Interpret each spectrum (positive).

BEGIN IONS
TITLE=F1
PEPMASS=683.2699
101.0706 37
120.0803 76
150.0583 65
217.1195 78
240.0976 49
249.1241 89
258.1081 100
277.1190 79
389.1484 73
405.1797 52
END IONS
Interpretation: Low-mass fragments fit 120.0803 C8H10N+, 101.0706 C4H9N2O+. Possible markers: 120.0803 (phenylalanine immonium). No formula scored well. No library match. RT = 3.7 min

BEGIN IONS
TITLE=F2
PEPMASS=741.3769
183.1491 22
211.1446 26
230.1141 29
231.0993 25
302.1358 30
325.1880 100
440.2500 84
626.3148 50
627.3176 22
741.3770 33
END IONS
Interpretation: Ion C32H53N8O12+, likely [M+H]+ of C32H52N8O12; structure open. (p = 0.70). RT = 3.7 min.
Peak formulas, by exact mass: 183.1491: C10H19N2O+ | 211.1446: C11H19N2O2+ | 231.0993: C10H11N6O+ | 741.3770: C32H53N8O12+ (precursor)

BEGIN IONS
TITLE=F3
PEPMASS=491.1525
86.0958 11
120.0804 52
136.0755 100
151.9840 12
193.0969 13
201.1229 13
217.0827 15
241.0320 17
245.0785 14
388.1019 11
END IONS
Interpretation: Low-mass fragments fit 120.0804 C8H10N+, 86.0958 C5H12N+. Possible markers: 120.0804 (phenylalanine immonium). No formula scored well. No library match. RT = 3.7 min

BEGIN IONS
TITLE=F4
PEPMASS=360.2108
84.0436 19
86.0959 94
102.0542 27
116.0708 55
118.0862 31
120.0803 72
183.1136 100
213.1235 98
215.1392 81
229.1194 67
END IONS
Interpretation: Tentatively Glu-Leu-Val, CC(C)CC(NC(=O)C(N)CCC(=O)O)C(=O)NC(C(=O)O)C(C)C or a related isomer (C16H29N3O6, [M+H]+). (p = 0.50). RT = 3.8 min.
Peak formulas, by exact mass: 84.0436: C4H6NO+ | 86.0959: C5H12N+ | 102.0542: C4H8NO2+ | 116.0708: C5H10NO2+ | 118.0862: C5H12NO2+ | 120.0803: C8H10N+ | 183.1136: C9H15N2O2+ loss of C7H15NO4 | 213.1235: C10H17N2O3+ loss of C6H13NO3 | 215.1392: C10H19N2O3+ loss of C6H11NO3 | 229.1194: C10H17N2O4+ loss of C6H13NO2

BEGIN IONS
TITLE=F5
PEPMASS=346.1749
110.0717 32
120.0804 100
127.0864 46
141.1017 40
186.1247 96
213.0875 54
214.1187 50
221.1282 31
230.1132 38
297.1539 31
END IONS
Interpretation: Low-mass fragments fit 120.0804 C8H10N+. Possible markers: 120.0804 (phenylalanine immonium). No formula scored well. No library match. RT = 3.8 min

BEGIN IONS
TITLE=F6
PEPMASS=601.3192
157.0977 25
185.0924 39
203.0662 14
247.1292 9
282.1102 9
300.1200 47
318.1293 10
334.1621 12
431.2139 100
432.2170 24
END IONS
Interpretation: No formula scored well. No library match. RT = 3.9 min

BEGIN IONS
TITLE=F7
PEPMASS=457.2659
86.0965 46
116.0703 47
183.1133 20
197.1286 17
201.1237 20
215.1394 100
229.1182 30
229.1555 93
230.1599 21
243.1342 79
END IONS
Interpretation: Best ion formula, uncertain: C21H37N4O7+. (p = 0.56). RT = 3.9 min.
Peak formulas, by exact mass: 86.0965: C5H12N+ | 116.0703: C5H10NO2+ | 183.1133: C9H15N2O2+ | 197.1286: C10H17N2O2+ | 201.1237: C9H17N2O3+ | 215.1394: C10H19N2O3+ | 229.1182: C10H17N2O4+ | 229.1555: C11H21N2O3+ | 243.1342: C11H19N2O4+

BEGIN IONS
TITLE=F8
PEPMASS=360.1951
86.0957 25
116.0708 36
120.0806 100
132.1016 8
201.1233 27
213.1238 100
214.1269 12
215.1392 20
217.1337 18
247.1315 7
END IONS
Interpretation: [M+H]+ of C19H25N3O4; probably Phe-Pro-Pro, NC(Cc1ccccc1)C(=O)N1CCCC1C(=O)N1CCCC1C(=O)O or a near isomer. Class: Polypeptides. (p = 0.73). RT = 4.0 min.
Peak formulas, by exact mass: 86.0957: C5H12N+ | 116.0708: C5H10NO2+ | 120.0806: C8H10N+ | 132.1016: C6H14NO2+ | 201.1233: C9H17N2O3+ loss of C10H9NO | 213.1238: C10H17N2O3+ loss of C9H9NO | 215.1392: C10H19N2O3+ loss of C9H7NO | 217.1337: C13H17N2O+ loss of C6H9NO3
Possible structures for C19H25N3O4 [M+H]+ (probability): 73% Phe-Pro-Pro, NC(Cc1ccccc1)C(=O)N1CCCC1C(=O)N1CCCC1C(=O)O | 27% something else

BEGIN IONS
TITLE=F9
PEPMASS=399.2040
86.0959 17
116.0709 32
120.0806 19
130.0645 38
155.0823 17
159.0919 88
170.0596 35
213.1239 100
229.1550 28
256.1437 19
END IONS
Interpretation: [M+H]+ of C21H26N4O4; probably NC(Cc1c[nH]c2ccccc12)C(=O)N1CCCC1C(=O)N1CCCC1C(=O)O or a near isomer. (p = 0.72). RT = 4.0 min.
Peak formulas, by exact mass: 86.0959: C5H12N+ | 116.0709: C5H10NO2+ | 120.0806: C8H10N+ | 130.0645: C9H8N+ | 155.0823: C7H11N2O2+ | 159.0919: C10H11N2+ | 170.0596: C11H8NO+ | 213.1239: C10H17N2O3+ loss of C11H10N2O | 229.1550: C11H21N2O3+ loss of C10H6N2O | 256.1437: C15H18N3O+ loss of C6H9NO3
Possible structures for C21H26N4O4 [M+H]+ (probability): 72% NC(Cc1c[nH]c2ccccc12)C(=O)N1CCCC1C(=O)N1CCCC1C(=O)O | 28% something else

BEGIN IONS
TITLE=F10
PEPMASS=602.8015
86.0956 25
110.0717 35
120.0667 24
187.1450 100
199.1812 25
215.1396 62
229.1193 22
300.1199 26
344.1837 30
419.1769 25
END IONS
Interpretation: Low-mass fragments fit 86.0956 C5H12N+. Possible markers: 86.0956 (leucine or isoleucine immonium). No formula scored well. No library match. RT = 4.1 min

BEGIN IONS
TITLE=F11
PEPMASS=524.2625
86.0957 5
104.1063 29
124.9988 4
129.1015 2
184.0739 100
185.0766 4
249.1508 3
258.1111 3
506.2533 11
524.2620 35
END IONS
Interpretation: Low-mass fragments fit 104.1063 C5H14NO+, 86.0957 C5H12N+. Possible markers: 104.1063 (choline). No formula scored well. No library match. RT = 4.5 min

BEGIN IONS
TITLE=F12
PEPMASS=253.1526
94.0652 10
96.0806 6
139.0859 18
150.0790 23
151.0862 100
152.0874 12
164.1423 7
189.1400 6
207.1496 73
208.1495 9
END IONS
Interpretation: Low-mass fragments fit 164.1423 C11H18N+, 96.0806 C6H10N+. No formula scored well. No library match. RT = 4.6 min

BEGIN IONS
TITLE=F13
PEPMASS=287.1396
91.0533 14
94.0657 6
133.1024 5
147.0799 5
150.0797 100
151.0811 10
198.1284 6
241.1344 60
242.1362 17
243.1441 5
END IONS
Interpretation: Best ion formula, uncertain: C16H19N2O3+. RT = 4.8 min

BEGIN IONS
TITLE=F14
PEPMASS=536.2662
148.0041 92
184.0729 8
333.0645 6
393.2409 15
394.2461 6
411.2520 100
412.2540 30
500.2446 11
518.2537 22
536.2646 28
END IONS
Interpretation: Tentatively CC(CCC(=O)NCCS(=O)(=O)O)C1CCC2C3C(O)CC4CC(O)CCC4(C)C3CC(=O)C12C or a related isomer (C26H43NO7S, [M+Na]+). Class: Steroids and steroid derivatives. (p = 0.62). RT = 4.8 min.
Peak formulas, by exact mass: 148.0041: C2H7NNaO3S+ | 184.0729: C10H11NNaO+ | 518.2537: C26H41NNaO6S+ loss of H2O | 536.2646: C26H43NNaO7S+ (precursor)

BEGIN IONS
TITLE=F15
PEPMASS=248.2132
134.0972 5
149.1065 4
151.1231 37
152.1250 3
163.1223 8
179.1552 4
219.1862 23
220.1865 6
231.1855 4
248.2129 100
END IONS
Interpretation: Best ion formula, uncertain: C15H26N3+. (p = 0.67). RT = 4.9 min.
Peak formulas, by exact mass: 134.0972: C9H12N+ loss of C6H14N2 | 149.1065: C9H13N2+ loss of C6H13N | 151.1231: C9H15N2+ loss of C6H11N | 163.1223: C10H15N2+ loss of C5H11N | 219.1862: C14H23N2+ loss of CH3N | 231.1855: C15H23N2+ loss of NH3 | 248.2129: C15H26N3+ (precursor)

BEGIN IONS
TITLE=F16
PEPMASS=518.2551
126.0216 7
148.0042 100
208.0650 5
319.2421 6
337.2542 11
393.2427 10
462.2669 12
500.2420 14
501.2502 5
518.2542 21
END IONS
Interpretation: Ion C26H41NNaO6S+, likely [M+Na]+ of C26H41NO6S; structure open. Class: Steroids and steroid derivatives. (p = 0.78). RT = 5.1 min.
Peak formulas, by exact mass: 126.0216: C2H8NO3S+ | 148.0042: C2H7NNaO3S+ | 393.2427: C21H38NaO3S+ loss of C5H3NO3 | 500.2420: C26H39NNaO5S+ loss of H2O | 518.2542: C26H41NNaO6S+ (precursor)

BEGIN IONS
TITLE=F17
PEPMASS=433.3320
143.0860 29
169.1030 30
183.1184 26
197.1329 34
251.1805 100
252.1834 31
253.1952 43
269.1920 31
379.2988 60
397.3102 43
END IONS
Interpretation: The ion is C27H45O4+. RT = 5.2 min

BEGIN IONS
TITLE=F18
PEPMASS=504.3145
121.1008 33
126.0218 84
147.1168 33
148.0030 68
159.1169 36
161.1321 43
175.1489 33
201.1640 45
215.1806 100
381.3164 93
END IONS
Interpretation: Low-mass fragments fit 161.1321 C12H17+, 159.1169 C12H15+, 147.1168 C11H15+, 121.1008 C9H13+. No formula scored well. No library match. RT = 5.3 min

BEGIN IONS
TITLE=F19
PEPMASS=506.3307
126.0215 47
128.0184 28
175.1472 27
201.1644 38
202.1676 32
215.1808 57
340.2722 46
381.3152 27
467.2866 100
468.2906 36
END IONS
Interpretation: Best ion formula, uncertain: C29H48NO4S+. RT = 5.3 min

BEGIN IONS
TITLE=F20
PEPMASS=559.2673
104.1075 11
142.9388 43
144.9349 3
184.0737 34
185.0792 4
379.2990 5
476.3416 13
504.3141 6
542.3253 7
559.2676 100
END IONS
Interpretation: Low-mass fragments fit 104.1075 C5H14NO+. Possible markers: 104.1075 (choline). No formula scored well. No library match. RT = 5.8 min

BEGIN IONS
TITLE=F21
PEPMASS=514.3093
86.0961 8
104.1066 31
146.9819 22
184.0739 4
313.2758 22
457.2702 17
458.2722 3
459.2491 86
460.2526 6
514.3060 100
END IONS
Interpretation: Low-mass fragments fit 104.1066 C5H14NO+, 86.0961 C5H12N+. Possible markers: 104.1066 (choline). No formula scored well. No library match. RT = 6.7 min

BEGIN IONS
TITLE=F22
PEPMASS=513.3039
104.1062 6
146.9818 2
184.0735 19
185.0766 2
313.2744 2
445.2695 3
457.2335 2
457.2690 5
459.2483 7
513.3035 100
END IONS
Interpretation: Low-mass fragments fit 104.1062 C5H14NO+. Possible markers: 104.1062 (choline). No formula scored well. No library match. RT = 6.7 min

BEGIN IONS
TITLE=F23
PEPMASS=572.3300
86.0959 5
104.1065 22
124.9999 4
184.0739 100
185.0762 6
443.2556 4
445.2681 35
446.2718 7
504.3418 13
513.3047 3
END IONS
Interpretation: Low-mass fragments fit 104.1065 C5H14NO+, 86.0959 C5H12N+. Possible markers: 104.1065 (choline). No formula scored well. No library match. RT = 6.8 min

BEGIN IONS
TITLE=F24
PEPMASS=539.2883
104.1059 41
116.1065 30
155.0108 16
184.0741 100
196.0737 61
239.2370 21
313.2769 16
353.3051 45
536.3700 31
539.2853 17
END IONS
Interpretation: Low-mass fragments fit 104.1059 C5H14NO+. Possible markers: 104.1059 (choline). No formula scored well. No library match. RT = 7.2 min

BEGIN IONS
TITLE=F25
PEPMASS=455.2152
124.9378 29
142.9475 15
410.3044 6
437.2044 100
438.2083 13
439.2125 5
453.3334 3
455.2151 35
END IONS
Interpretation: Mass differences fit H2O to 437.2044. Candidate ion formulas, none certain: C20H31N4O8+ 0.13. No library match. RT = 7.5 min

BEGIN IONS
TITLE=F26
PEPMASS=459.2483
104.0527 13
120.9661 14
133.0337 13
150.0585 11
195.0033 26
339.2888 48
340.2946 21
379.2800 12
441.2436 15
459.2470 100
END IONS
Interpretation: The ion is C21H41NaO7P+. RT = 7.7 min

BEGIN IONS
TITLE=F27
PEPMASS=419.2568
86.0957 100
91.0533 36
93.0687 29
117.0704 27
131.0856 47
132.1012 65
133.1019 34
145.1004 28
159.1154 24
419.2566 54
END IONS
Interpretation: Low-mass fragments fit 145.1004 C11H13+, 133.1019 C10H13+, 131.0856 C10H11+, 117.0704 C9H9+, 91.0533 C7H7+, 86.0957 C5H12N+. Possible markers: 91.0533 (benzyl or tropylium), 86.0957 (leucine or isoleucine immonium). No formula scored well. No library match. RT = 7.7 min

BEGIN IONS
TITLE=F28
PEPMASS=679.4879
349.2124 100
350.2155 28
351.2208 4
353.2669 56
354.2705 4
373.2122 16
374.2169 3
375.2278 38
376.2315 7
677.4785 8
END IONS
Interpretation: Candidate ion formulas, none certain: C38H67N2O8+ 0.14. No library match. RT = 8.1 min

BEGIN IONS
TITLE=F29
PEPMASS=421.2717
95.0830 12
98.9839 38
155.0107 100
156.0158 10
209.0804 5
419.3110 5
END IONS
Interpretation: Ion C21H42O6P+, likely [M+H]+ of C21H41O6P; structure open. (p = 0.75). RT = 8.2 min.
Peak formulas, by exact mass: 98.9839: H4O4P+ | 155.0107: C3H8O5P+

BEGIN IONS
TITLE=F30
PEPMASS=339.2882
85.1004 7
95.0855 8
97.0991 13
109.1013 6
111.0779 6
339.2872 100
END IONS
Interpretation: Best ion formula, uncertain: C21H39O3+. May be an in-source fragment. (p = 0.52). RT = 8.4 min.
Peak formulas, by exact mass: 85.1004: C6H13+ | 95.0855: C7H11+ | 109.1013: C8H13+ | 339.2872: C21H39O3+ (precursor)

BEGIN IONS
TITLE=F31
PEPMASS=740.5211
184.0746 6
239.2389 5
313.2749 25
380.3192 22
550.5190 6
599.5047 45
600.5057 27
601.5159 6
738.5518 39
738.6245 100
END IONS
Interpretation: The ion is C41H75NO8P+. RT = 9.4 min

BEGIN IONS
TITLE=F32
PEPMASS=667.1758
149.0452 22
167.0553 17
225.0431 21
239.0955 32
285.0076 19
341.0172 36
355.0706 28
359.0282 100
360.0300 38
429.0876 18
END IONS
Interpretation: Likely siloxane background ion. (p = 0.95). RT = 9.7 min

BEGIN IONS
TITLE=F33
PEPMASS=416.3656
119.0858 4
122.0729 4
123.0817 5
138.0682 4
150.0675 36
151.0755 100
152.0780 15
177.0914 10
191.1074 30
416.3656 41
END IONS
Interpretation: Candidate ion formulas, none certain: C24H51NO2P+ 0.12. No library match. RT = 10.4 min

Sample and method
Organism or sample type: Kyphosus hawaiiensis
MS platform: maXis
Preparation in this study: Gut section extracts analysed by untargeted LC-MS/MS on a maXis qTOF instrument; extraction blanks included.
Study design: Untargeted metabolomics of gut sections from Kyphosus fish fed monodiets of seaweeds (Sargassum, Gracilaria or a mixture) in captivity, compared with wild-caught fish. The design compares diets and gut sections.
Setting: farmed
Material: gut (foregut or midgut)
Treatment: Gracilaria diet
Study: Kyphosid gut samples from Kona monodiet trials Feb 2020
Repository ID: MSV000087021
